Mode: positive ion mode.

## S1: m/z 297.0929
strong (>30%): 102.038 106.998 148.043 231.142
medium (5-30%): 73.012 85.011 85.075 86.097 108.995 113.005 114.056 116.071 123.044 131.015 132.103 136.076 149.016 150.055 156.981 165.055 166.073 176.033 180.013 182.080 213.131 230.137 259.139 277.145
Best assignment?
[M+H]+ of C10H20N2O4S2; best candidate, uncertain: Penicillamine disulfide, CC(C)(SSC(C)(C)C(N)C(=O)O)C(N)C(=O)O. Elutes at 21 s.
Peaks:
- 73.012: C3H5S+
- 85.011: C4H5S+
- 85.075: C4H9N2+
- 86.097: C5H12N+
- 102.038: C4H8NS+
- 106.998: C3H7S2+
- 108.995: C2H5O3S+
- 113.005: C5H5OS+
- 114.056: C5H8NO2+
- 116.071: C5H10NO2+
- 123.044: C7H7O2+
- 131.015: C5H7O2S+
- 132.103: C6H14NO2+
- 136.076: C8H10NO+
- 148.043: C5H10NO2S+
- 149.016: C7H5N2S+
- 150.055: C8H8NO2+
- 166.073: C6H16NS2+
- 182.080: C9H12NO3+
Chance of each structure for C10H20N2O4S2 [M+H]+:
- Penicillamine disulfide, CC(C)(SSC(C)(C)C(N)C(=O)O)C(N)C(=O)O, p=58%
- not listed, p=42%

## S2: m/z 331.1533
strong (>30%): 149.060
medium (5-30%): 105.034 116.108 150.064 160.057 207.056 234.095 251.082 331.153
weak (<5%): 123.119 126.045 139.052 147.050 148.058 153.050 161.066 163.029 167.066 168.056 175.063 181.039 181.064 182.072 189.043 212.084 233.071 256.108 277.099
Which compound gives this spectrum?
Ion formula probably C19H23O5+. The call may need more than this one scan. Elutes at 174 s.
Peaks:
- 105.034: C7H5O+
- 149.060: C9H9O2+
- 331.153: precursor

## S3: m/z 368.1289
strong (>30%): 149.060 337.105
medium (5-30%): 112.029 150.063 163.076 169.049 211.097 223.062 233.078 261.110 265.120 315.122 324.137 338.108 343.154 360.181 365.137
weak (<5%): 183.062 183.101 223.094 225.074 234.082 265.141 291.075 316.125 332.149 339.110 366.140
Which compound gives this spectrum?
Ion C16H22N3O5S+, likely [M+H]+ of C16H21N3O5S; structure open. A better scan would help confirm this. Elutes at 113 s.
Peaks:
- 149.060: C9H9O2+
- 163.076: C10H11O2+
- 169.049: C8H9O4+
- 211.097: C11H15O4+
- 223.062: C11H11O5+
- 324.137: C15H22N3O3S+ (loss of CO2)
Chance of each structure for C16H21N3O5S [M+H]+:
- CC1(C)SC(C(NC(=O)C(N)c2ccccc2)C(=O)O)NC1C(=O)O, p=30%
- not listed, p=70%

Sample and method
Sample origin: Homo sapiens
Acquired on: maXis
Preparation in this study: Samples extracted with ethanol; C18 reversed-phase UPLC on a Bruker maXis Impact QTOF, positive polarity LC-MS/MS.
Material: feces
Clinical group: healthy late preterm infant
Method: C18 RP-UPLC maXis Impact positive mode
MassIVE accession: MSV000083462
